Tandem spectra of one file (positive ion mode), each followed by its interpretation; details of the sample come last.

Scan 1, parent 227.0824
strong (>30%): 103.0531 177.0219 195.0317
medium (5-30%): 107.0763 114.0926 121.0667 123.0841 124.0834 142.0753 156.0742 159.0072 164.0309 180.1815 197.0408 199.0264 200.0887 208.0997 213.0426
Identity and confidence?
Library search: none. Candidate ion formulas, none certain: C13H11N2O2+ (32% of fragment height). Retention time: 76 s.

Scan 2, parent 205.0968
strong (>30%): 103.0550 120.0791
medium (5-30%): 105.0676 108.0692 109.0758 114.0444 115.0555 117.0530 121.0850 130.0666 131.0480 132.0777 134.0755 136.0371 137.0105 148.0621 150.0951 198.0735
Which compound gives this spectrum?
The ion is C11H13N2O2+. A better scan would help confirm this. Some main peaks are unassigned, so the spectrum may be mixed. Retention time: 81 s.

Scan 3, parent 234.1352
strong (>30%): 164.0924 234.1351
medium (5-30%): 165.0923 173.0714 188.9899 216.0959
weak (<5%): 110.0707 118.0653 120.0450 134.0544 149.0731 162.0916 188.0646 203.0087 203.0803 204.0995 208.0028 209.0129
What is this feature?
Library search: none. Candidate ion formulas, none certain: C10H20NO5+ (35% of fragment height). Retention time: 85 s.

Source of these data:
Source: Actinomycetes
Data set: T ISH SEVEN STRAIN MODELLING
MassIVE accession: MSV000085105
